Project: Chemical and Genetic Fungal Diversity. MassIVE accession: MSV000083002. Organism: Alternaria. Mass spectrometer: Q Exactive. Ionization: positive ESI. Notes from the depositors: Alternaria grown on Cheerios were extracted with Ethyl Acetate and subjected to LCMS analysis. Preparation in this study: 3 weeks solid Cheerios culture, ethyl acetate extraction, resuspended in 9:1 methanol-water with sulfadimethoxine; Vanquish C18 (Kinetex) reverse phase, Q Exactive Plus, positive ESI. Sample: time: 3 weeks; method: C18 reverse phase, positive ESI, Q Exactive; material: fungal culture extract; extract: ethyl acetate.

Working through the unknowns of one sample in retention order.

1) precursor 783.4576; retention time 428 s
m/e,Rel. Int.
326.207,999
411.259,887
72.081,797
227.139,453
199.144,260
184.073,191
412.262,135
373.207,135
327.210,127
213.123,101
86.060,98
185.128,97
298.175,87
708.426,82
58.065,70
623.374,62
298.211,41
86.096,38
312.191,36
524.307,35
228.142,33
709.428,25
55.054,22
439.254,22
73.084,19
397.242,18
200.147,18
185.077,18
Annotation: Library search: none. No confident formula. Small ions: 86.060 C4H8NO+, 72.081 C4H10N+, 58.065 C3H8N+.

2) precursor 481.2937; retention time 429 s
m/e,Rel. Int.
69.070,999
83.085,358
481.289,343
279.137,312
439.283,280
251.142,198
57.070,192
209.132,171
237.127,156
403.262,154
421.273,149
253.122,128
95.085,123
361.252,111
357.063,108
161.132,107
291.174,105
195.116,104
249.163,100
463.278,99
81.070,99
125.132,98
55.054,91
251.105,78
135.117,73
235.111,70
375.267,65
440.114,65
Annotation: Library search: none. Formula candidates: C30H41O5+ (score 0.84, explains 92%). Assuming C30H41O5+: fragment formulas: 439.283 C28H39O4+, 421.273 C28H37O3+, 403.262 C28H35O2+, 375.267 C27H35O+, 361.252 C26H33O+, 291.174 C21H23O+, 279.137 C19H19O2+, 253.122 C17H17O2+, 251.142 C18H19O+, 251.105 C17H15O2+, 249.163 C19H21+, 237.127 C17H17O+, 235.111 C17H15O+, 209.132 C16H17+, 195.116 C15H15+, 161.132 C12H17+, 135.117 C10H15+, 125.132 C9H17+, 95.085 C7H11+, 83.085 C6H11+, 81.070 C6H9+, 69.070 C5H9+, 57.070 C4H9+, 55.054 C4H7+. Mass differences fit C2H2O to 439.283, C2H4O2 to 421.273.

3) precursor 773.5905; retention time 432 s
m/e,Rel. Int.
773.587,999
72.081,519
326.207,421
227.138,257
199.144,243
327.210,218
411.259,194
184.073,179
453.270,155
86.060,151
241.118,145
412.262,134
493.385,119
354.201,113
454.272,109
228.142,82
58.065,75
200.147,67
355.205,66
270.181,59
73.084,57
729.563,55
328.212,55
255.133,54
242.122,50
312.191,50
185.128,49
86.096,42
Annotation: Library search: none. No confident formula. Small ions: 86.096 C5H12N+, 86.060 C4H8NO+, 72.081 C4H10N+, 58.065 C3H8N+.

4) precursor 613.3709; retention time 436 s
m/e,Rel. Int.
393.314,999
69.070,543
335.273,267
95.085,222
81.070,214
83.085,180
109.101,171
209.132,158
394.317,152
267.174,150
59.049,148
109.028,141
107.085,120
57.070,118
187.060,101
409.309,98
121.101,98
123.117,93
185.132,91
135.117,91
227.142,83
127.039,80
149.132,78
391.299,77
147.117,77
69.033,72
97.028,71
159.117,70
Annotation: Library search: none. Formula candidates: C36H53O8+ (score 0.45, explains 95%). Small ions: 159.117 C12H15+, 149.132 C11H17+, 147.117 C11H15+, 135.117 C10H15+, 127.039 C6H7O3+, 123.117 C9H15+, 109.101 C8H13+, 109.028 C6H5O2+, 107.085 C8H11+, 97.028 C5H5O2+, 95.085 C7H11+, 83.085 C6H11+, 81.070 C6H9+, 69.070 C5H9+, 69.033 C4H5O+, 59.049 C3H7O+, 57.070 C4H9+.

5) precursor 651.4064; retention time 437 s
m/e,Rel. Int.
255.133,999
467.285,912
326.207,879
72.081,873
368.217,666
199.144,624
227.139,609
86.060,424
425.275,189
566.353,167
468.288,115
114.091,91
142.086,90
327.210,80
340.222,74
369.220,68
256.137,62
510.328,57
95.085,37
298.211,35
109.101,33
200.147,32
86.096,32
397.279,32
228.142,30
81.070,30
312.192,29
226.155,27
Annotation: Tentative composition C32H55N6O8+. Confidence 0.60.
Annotated peaks: 72.081 C4H10N+ | 86.060 C4H8NO+ | 114.091 C6H12NO+ | 142.086 C7H12NO2+ | 199.144 C10H19N2O2+ | 227.139 C11H19N2O3+ | 255.133 C12H19N2O4+ | 326.207 C16H28N3O4+ | 340.222 C17H30N3O4+ | 368.217 C18H30N3O5+ | 425.275 C21H37N4O5+ | 467.285 C23H39N4O6+ | 510.328 C25H44N5O6+ | 566.353 C28H48N5O7+ (C4H7NO lost)

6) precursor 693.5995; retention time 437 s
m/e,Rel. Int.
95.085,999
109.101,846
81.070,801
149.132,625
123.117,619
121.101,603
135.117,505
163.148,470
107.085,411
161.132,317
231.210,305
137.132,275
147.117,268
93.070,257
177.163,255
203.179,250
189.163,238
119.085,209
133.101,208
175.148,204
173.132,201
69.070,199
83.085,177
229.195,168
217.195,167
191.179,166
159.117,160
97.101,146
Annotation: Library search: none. Formula candidates: C43H81O6+ (score 0.57, explains 100%). Top candidate: [M+H]+ of C43H80O6. Assuming C43H81O6+: assigned ions: 231.210 C17H27+, 229.195 C17H25+, 217.195 C16H25+, 203.179 C15H23+, 191.179 C14H23+, 189.163 C14H21+, 177.163 C13H21+, 175.148 C13H19+, 173.132 C13H17+, 163.148 C12H19+, 161.132 C12H17+, 159.117 C12H15+, 149.132 C11H17+, 147.117 C11H15+, 137.132 C10H17+, 135.117 C10H15+, 133.101 C10H13+, 123.117 C9H15+, 119.085 C9H11+, 109.101 C8H13+, 107.085 C8H11+, 97.101 C7H13+, 95.085 C7H11+, 93.070 C7H9+, 83.085 C6H11+, 81.070 C6H9+, 69.070 C5H9+.

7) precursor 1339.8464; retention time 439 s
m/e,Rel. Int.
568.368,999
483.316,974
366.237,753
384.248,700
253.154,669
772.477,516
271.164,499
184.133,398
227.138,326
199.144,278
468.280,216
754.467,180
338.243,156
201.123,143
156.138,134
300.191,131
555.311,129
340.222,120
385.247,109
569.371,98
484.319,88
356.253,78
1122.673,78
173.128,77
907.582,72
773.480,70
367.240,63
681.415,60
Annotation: Tentative composition C72H116N8NaO14+. Another ion of the same compound would help confirm this. Confidence 0.59.
Annotated peaks: 156.138 C9H18NO+ | 173.128 C8H17N2O2+ | 184.133 C10H18NO2+ | 199.144 C10H19N2O2+ | 201.123 C9H17N2O3+ | 227.138 C11H19N2O3+ | 253.154 C13H21N2O3+ | 338.243 C18H32N3O3+ | 385.247 C23H33N2O3+

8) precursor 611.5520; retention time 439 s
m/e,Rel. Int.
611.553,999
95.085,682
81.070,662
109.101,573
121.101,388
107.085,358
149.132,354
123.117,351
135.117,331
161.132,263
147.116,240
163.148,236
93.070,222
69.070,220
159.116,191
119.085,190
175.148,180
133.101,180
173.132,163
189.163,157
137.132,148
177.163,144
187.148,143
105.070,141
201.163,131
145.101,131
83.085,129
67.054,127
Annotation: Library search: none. Formula candidates: C45H71+ (score 0.18, explains 100%). Small ions: 173.132 C13H17+, 163.148 C12H19+, 161.132 C12H17+, 159.116 C12H15+, 149.132 C11H17+, 147.116 C11H15+, 145.101 C11H13+, 137.132 C10H17+, 135.117 C10H15+, 133.101 C10H13+, 123.117 C9H15+, 119.085 C9H11+, 109.101 C8H13+, 107.085 C8H11+, 105.070 C8H9+, 95.085 C7H11+, 93.070 C7H9+, 83.085 C6H11+, 81.070 C6H9+, 69.070 C5H9+, 67.054 C5H7+.

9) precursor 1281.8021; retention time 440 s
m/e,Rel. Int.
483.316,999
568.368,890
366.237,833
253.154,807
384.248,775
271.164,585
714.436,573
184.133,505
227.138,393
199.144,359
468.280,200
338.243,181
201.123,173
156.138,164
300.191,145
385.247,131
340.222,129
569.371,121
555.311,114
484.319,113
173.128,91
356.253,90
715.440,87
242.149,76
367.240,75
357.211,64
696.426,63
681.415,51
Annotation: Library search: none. No confident formula. Small ions: 173.128 C8H17N2O2+, 156.138 C9H18NO+.

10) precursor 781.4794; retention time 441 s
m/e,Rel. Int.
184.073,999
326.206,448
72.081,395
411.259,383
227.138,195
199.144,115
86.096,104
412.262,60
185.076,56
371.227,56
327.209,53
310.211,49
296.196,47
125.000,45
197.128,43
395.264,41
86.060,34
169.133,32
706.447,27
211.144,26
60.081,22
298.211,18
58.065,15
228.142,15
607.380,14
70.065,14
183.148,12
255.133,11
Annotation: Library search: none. No confident formula. Small ions: 86.096 C5H12N+, 72.081 C4H10N+.

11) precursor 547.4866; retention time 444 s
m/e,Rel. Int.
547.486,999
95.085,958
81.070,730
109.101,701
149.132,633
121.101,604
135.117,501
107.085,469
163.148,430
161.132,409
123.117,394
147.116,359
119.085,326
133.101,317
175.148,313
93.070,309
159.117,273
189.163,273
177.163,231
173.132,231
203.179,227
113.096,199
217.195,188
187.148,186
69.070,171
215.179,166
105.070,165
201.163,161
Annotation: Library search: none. Formula candidates: C39H63O+ (score 0.87, explains 100%). Assuming C39H63O+: peaks explained: 217.195 C16H25+, 215.179 C16H23+, 203.179 C15H23+, 201.163 C15H21+, 189.163 C14H21+, 187.148 C14H19+, 177.163 C13H21+, 175.148 C13H19+, 173.132 C13H17+, 163.148 C12H19+, 161.132 C12H17+, 159.117 C12H15+, 149.132 C11H17+, 147.116 C11H15+, 135.117 C10H15+, 133.101 C10H13+, 123.117 C9H15+, 119.085 C9H11+, 113.096 C7H13O+, 109.101 C8H13+, 107.085 C8H11+, 105.070 C8H9+, 95.085 C7H11+, 93.070 C7H9+, 81.070 C6H9+, 69.070 C5H9+.

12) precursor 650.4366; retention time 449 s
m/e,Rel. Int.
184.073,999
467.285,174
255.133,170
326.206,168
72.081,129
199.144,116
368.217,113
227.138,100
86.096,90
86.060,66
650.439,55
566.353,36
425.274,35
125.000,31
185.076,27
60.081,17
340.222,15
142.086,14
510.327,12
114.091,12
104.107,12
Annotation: Composition C33H65NO9P+; not identified further. Class: Glycerophospholipids. Confidence 1.00.
Annotated peaks: 72.081 C4H10N+ | 86.060 C4H8NO+ | 86.096 C5H12N+ | 184.073 C5H15NO4P+ | 650.439 C33H65NO9P+ precursor

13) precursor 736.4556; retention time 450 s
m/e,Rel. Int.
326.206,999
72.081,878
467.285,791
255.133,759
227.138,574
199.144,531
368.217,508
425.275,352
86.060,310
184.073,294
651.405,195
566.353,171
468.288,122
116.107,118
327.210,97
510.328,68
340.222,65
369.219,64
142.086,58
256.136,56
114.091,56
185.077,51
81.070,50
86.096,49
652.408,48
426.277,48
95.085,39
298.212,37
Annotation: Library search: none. No confident formula. Small ions: 142.086 C7H12NO2+, 116.107 C6H14NO+, 114.091 C6H12NO+, 86.060 C4H8NO+, 81.070 C6H9+, 72.081 C4H10N+.

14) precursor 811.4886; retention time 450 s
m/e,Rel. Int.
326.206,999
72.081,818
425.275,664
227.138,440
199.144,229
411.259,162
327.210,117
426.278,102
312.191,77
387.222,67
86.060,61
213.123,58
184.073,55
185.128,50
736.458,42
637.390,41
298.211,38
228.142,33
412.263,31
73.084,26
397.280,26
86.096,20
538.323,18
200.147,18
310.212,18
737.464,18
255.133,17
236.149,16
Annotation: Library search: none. No confident formula. Small ions: 86.060 C4H8NO+, 72.081 C4H10N+.

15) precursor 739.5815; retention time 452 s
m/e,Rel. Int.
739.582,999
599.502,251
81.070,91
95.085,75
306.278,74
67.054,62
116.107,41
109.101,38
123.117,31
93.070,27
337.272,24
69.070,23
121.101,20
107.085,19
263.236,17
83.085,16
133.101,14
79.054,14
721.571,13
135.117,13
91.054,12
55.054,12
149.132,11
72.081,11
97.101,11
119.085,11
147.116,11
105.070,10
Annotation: Tentative composition C42H79N2O8+. Another ion of the same compound would help confirm this. Confidence 0.74.
Annotated peaks: 55.054 C4H7+ | 67.054 C5H7+ | 69.070 C5H9+ | 72.081 C4H10N+ | 79.054 C6H7+ | 81.070 C6H9+ | 83.085 C6H11+ | 91.054 C7H7+ | 93.070 C7H9+ | 95.085 C7H11+ | 97.101 C7H13+ | 107.085 C8H11+ | 109.101 C8H13+ | 116.107 C6H14NO+ | 119.085 C9H11+ | 123.117 C9H15+ | 133.101 C10H13+ | 135.117 C10H15+ | 147.116 C11H15+ | 149.132 C11H17+ | 263.236 C18H31O+ | 306.278 C20H36NO+ | 337.272 C21H37O3+ | 599.502 C39H67O4+ | 721.571 C42H77N2O7+ (H2O lost) | 739.582 C42H79N2O8+ precursor
